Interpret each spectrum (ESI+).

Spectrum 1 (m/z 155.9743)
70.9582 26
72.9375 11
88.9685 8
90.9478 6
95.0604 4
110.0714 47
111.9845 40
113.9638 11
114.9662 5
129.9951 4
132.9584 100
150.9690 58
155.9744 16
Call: Likely inorganic or metal-containing ion. Eluted at 36 s.

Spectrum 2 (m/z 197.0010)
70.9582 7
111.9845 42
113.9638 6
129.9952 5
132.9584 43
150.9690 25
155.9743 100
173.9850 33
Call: Likely inorganic or metal-containing ion. Eluted at 36 s.

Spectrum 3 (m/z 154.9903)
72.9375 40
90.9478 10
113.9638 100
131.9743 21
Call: Likely inorganic or metal-containing ion. Eluted at 37 s.

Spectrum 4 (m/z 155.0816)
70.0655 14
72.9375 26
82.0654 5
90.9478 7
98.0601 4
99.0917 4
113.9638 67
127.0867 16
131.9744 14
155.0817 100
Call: Mass differences fit CO to 127.0867. Fragments: 127.0867 C6H11N2O+, 70.0655 C4H8N+. Composition C7H11N2O2+; not identified further. Eluted at 38 s.

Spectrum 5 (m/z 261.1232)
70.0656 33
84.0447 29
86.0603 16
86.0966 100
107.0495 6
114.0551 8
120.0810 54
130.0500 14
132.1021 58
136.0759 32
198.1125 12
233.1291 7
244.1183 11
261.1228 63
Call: Main product ions: 136.0759 C8H10NO+, 120.0810 C8H10N+, 86.0966 C5H12N+, 70.0656 C4H8N+. [M+H]+ of C14H16N2O3; probably cyclo(tyrosyl-prolyl), O=C1NC(Cc2ccc(O)cc2)C(=O)N2CCCC12 or a near isomer. Eluted at 38 s.
Chance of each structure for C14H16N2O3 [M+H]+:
- cyclo(tyrosyl-prolyl), O=C1NC(Cc2ccc(O)cc2)C(=O)N2CCCC12 0.70
- cyclo(Phe-4-Hyp), O=C1C(Cc2ccccc2)N=C(O)C2CC(O)CN12 0.14
- cyclo(-L-Phe-D-6-Hyp), O=C1C(Cc2ccccc2)N=C(O)C2(O)CCCN12 0.04
- something else 0.12

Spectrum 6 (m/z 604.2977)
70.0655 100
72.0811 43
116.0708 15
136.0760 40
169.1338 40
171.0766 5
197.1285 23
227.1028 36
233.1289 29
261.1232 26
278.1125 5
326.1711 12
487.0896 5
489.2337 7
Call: Peaks explained: 233.1289 C13H17N2O2+, 227.1028 C10H15N2O4+, 169.1338 C9H17N2O+, 136.0760 C8H10NO+, 72.0811 C4H10N+, 70.0655 C4H8N+. Tentatively beta-casochemotide-1, CC(C)C(NC(=O)C1CCCN1C(=O)C(N)Cc1ccc(O)cc1)C(=O)NC(CCC(=O)O)C(=O)N1CCCC1C(=O)O or a related isomer (C29H41N5O9, [M+H]+). Eluted at 39 s.
Chance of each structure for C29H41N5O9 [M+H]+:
- beta-casochemotide-1, CC(C)C(NC(=O)C1CCCN1C(=O)C(N)Cc1ccc(O)cc1)C(=O)NC(CCC(=O)O)C(=O)N1CCCC1C(=O)O 0.44
- something else 0.56

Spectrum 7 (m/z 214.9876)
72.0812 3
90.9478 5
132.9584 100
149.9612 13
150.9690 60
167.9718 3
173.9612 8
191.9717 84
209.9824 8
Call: Likely inorganic or metal-containing ion. Eluted at 41 s.

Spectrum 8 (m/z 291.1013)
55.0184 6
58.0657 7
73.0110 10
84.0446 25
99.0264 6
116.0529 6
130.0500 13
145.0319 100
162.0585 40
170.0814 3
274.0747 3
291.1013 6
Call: Mass differences fit C5H7NO3 to 162.0585. Peaks explained: 162.0585 C6H12NO2S+, 145.0319 C6H9O2S+, 130.0500 C5H8NO3+, 84.0446 C4H6NO+. Tentatively CC=CSCC(NC(=O)CCC(N)C(=O)O)C(=O)O or a related isomer (C11H18N2O5S, [M+H]+). Eluted at 45 s.
Chance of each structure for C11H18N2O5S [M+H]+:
- CC=CSCC(NC(=O)CCC(N)C(=O)O)C(=O)O 0.39
- something else 0.61

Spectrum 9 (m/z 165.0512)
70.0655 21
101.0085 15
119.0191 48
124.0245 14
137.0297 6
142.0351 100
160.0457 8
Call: Reads as magnesium adduct ion (MgC6H9N2O2+). Eluted at 58 s.

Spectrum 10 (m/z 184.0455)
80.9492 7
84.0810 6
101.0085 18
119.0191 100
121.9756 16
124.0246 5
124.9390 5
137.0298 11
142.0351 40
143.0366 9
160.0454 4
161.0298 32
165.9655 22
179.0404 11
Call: Mass differences fit C2H2O to 142.0351. No confident formula. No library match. Eluted at 59 s.

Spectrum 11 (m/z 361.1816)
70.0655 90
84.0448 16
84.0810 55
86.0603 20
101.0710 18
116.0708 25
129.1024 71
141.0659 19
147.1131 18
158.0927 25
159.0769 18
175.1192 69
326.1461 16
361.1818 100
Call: Peaks explained: 175.1192 C6H15N4O2+, 129.1024 C6H13N2O+, 70.0655 C4H8N+. Best ion formula, uncertain: C13H25N6O6+. Eluted at 62 s.
Chance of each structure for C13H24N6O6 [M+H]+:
- GER, NCC(=O)NC(CCC(=O)O)C(=O)NC(CCCN=C(N)N)C(=O)O 0.12
- something else 0.88

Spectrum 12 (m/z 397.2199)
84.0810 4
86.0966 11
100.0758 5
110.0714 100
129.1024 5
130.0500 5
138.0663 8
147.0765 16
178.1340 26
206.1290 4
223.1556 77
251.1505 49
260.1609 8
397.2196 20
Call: Peaks explained: 251.1505 C12H19N4O2+, 223.1556 C11H19N4O+, 110.0714 C5H8N3+. Tentatively CCC(C)C(NC(=O)C(N)Cc1cnc[nH]1)C(=O)NC(CCC(N)=O)C(=O)O or a related isomer (C17H28N6O5, [M+H]+). Class: Polypeptides. Eluted at 65 s.
Chance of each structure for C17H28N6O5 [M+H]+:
- CCC(C)C(NC(=O)C(N)Cc1cnc[nH]1)C(=O)NC(CCC(N)=O)C(=O)O 0.18
- CC(C)CC(NC(=O)C(N)Cc1cnc[nH]1)C(=O)NC(CCC(N)=O)C(=O)O 0.10
- something else 0.72

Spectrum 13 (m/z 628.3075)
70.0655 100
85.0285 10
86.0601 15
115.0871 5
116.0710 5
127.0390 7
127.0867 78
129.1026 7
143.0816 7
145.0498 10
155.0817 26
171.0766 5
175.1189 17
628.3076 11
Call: Fragment formulas: 155.0817 C7H11N2O2+, 127.0867 C6H11N2O+, 70.0655 C4H8N+. C25H42N9O10+; most likely C25H41N9O10 as [M+H]+. No structure assigned. Class: Polypeptides. Eluted at 66 s.
Chance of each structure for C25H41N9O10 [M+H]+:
- N=C(N)NCCCC(NC(=O)C(CCC(=O)O)NC(=O)CNC(=O)C1CC(O)CN1C(=O)C1CCCN1C(=O)CN)C(=O)O (in silico) 0.06
- NCC(=O)N1CCCC1C(=O)N1CCC(O)C1C(=O)NCC(=O)NC(CCC(=O)O)C(=O)NC(CCCN=C(N)N)C(=O)O 0.06
- something else 0.88

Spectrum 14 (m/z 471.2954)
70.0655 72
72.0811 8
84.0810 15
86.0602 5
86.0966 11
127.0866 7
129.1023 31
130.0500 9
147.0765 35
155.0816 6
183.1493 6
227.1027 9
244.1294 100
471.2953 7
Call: Low-mass fragments fit 147.0765 C5H11N2O3+, 129.1023 C6H13N2O+, 86.0966 C5H12N+, 84.0810 C5H10N+, 70.0655 C4H8N+. Often a marker: 70.0655 (proline immonium); isomers are possible. No confident formula. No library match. Eluted at 67 s.

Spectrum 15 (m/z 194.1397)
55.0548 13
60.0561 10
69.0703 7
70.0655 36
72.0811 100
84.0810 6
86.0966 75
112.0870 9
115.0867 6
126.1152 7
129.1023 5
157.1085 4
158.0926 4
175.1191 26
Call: Low-mass fragments fit 115.0867 C5H11N2O+, 112.0870 C5H10N3+, 86.0966 C5H12N+, 72.0811 C4H10N+. Often a marker: 86.0966 (leucine or isoleucine immonium); isomers are possible. Candidate ion formulas, none certain: C9H16N5+ (score 0.46, explains 64%). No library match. Eluted at 68 s.

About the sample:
Source given for the study: 818|Bacteroides thetaiotaomicron
MS platform: Q Exactive
Sample metadata: time: 72 h; medium: PSB; extract: C18 SPE, methanol-water (1:1); treatment: Onions extract; method: C18 reverse phase, positive mode, Q Exactive
Study: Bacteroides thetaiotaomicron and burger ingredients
